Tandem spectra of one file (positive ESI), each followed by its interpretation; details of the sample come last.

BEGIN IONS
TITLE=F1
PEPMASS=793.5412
95.0865 31 C7H11+
199.0165 27
261.0741 28
301.2068 30
318.2948 32
339.2878 52
409.1201 33
467.2814 44 C22H43O10+
502.3491 28
509.3012 46 C24H45O11+
511.2854 106
512.3040 66
513.3010 31
523.3223 31
537.3115 59
549.2900 28
579.5198 27 C40H67O2+
618.5102 66
663.4509 43 C36H64NaO9+
791.5665 210
791.9663 28
793.5430 999 precursor
END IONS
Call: Best ion formula, uncertain: C43H78NaO11+. This scan alone may not settle the call. Elutes at 664 s.

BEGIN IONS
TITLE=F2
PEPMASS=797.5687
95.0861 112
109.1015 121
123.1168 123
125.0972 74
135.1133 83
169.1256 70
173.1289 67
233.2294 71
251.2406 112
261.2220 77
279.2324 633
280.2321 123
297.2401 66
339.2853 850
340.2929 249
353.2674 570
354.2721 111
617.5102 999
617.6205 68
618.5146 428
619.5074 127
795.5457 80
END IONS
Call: Precursor loses C6H12O6 to 617.5102. Elutes at 600 s.

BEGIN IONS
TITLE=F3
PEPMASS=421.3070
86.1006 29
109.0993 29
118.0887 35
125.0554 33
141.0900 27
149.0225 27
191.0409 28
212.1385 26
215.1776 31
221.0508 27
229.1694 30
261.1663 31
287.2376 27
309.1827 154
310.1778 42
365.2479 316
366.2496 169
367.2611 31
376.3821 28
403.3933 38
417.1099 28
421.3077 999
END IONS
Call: Precursor loses C4H8 to 365.2479. Candidate ion formulas, none certain: C24H41N2O4+ 0.31. Elutes at 613 s.

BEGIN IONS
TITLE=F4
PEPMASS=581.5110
81.0746 124
85.0985 101
93.0662 97
121.1008 144 C9H13+
123.1138 160
137.1340 205 C10H17+
150.1441 102
163.1554 105
251.2310 101
254.2141 97
265.2500 191 C18H33O+
299.2558 999 C18H35O3+
300.2603 328
313.2731 220 C19H37O3+
314.2746 260
325.2761 195 C20H37O3+
326.2743 178
339.2872 572 C21H39O3+
340.2933 209
563.4919 270
564.5090 107
579.3499 602
END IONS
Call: Likely formula C36H68O5 ([M+H]+, ion C36H69O5+). Class: Glycerolipids. Elutes at 628 s.

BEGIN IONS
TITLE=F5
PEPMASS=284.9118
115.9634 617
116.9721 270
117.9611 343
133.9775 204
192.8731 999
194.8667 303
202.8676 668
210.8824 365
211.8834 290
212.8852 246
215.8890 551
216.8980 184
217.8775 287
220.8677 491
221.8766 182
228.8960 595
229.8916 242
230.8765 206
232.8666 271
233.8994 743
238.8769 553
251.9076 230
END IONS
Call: Likely inorganic or metal-containing ion. Elutes at 798 s.

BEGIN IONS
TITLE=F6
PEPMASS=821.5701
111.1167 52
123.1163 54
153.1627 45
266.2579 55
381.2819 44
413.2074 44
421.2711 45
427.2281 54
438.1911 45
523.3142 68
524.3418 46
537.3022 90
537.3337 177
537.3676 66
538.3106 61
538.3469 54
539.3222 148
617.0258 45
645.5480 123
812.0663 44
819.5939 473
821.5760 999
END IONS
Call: Fragments with one fitting formula: 153.1627 C11H21+, 111.1167 C8H15+. Elutes at 712 s.

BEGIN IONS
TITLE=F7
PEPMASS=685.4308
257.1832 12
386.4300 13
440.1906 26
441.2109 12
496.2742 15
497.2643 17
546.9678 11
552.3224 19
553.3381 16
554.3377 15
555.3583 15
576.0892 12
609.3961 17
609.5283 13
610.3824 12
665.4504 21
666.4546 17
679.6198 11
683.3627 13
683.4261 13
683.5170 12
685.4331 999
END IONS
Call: Best ion formula, uncertain: C42H63NaO4P+. This ion alone may not settle the call. Elutes at 693 s.

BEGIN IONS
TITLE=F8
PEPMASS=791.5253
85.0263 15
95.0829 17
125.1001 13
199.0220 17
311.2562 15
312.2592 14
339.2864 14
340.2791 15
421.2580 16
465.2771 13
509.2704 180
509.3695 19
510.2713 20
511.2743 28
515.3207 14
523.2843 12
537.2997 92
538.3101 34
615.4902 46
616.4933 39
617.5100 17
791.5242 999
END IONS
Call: Precursor loses C6H8O6 to 615.4902. Elutes at 637 s.

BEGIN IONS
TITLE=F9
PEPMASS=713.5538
109.0255 217
109.1019 140 C8H13+
111.1147 269
126.1315 145
135.1184 184 C10H15+
165.1634 129 C12H21+
183.0637 202 C9H11O4+
207.2050 192
225.2164 133
243.2347 129 C15H31O2+
261.2501 142
327.2861 931 C20H39O3+
328.2875 223
355.2816 170 C21H39O4+
363.1699 145
369.2635 999 C21H37O5+
370.2595 238
387.2609 137
435.3067 178
551.4964 137
711.4213 238
713.5522 222 precursor
END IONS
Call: Best ion formula, uncertain: C41H77O9+. This ion alone may not settle the call. Elutes at 631 s.

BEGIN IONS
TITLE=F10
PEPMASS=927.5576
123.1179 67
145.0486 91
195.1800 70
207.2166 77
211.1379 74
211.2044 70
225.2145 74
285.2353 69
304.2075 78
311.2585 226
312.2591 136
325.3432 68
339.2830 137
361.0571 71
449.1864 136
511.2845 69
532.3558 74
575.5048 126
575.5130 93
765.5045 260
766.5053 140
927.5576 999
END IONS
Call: Precursor loses C6H10O5 to 765.5045. Fragments with one fitting formula: 123.1179 C9H15+. Elutes at 614 s.

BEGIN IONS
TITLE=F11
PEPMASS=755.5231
83.0896 200
97.0700 156
107.0885 132
111.1163 133 C8H15+
113.0904 126
138.1402 151
142.0290 121
190.9037 186
214.1642 123
223.2041 181 C15H27O+
237.2178 135
297.2400 931 C18H33O3+
311.2538 943
312.2582 186
325.2726 799 C20H37O3+
326.2867 156
339.2897 999 C21H39O3+
340.2914 174
497.3202 155 C24H50O8P+
561.4777 800
562.4832 153
563.4802 204
END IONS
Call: Best ion formula, uncertain: C42H76O9P+. Elutes at 604 s.

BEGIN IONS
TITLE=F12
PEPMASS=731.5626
81.0334 116 C5H5O+
83.0824 98
85.0289 111 C4H5O2+
86.0312 93
95.0854 226 C7H11+
109.1016 197 C8H13+
111.1153 157 C8H15+
123.1135 241
125.1334 103 C9H17+
127.0380 342 C6H7O3+
137.1340 144 C10H17+
145.0491 667 C6H9O4+
151.1467 193 C11H19+
207.2095 141 C15H27+
225.2198 334 C15H29O+
226.2281 167
243.2310 122 C15H31O2+
327.2855 302
369.2614 999
370.2629 349
387.2706 436
388.2778 103
END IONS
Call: Best ion formula, uncertain: C41H79O10+. Elutes at 632 s.

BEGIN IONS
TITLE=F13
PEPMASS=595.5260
95.0888 173
122.1036 106
123.1175 165 C9H15+
135.1194 97
167.1687 98
221.2298 100
248.2565 101
252.0701 97
253.1537 106
265.2507 130 C18H33O+
271.0927 101
312.3028 185
313.2732 999 C19H37O3+
314.2771 313
315.2203 97 C17H31O5+
315.2733 109
339.2885 583 C21H39O3+
340.2953 97
475.3925 109
577.5214 225 C37H69O4+ loss of H2O
578.5186 141
593.3591 114
END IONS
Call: Best ion formula, uncertain: C37H71O5+. Elutes at 644 s.

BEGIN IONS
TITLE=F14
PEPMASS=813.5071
101.0746 68
132.9912 61 C2H6KO4+
164.0760 70
297.2490 71
299.2090 79
311.2836 61
325.2546 95 C23H33O+
339.2856 134 C21H39O3+
340.2817 66
356.0752 64
428.2800 73
509.3279 64
531.2468 255 C24H45KO8P+
541.2644 62 C26H47KO7P+
545.3231 64
557.3929 78
559.2804 96 C26H49KO8P+
562.2842 65
577.2965 80 C26H51KO9P+
728.0195 114
809.5351 122
813.5069 999 precursor
END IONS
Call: Best ion formula, uncertain: C42H79KO10P+. Elutes at 640 s.

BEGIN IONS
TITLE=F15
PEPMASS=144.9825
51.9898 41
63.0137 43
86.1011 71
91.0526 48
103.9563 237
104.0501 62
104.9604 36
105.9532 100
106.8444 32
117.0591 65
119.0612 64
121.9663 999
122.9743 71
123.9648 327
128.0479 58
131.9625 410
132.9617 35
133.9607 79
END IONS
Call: Likely inorganic or metal-containing ion. Elutes at 841 s.

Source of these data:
Source given for the study: environmental samples
Acquired on: maXis
Study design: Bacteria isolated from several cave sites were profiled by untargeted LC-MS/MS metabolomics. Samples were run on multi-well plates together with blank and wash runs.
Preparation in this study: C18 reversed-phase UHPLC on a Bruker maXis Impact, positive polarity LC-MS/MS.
Sample metadata: material: bacterial isolate; setting: cave
Title: Cave Bacteria Metabolic Profiling
Keywords: Cave Bacteria
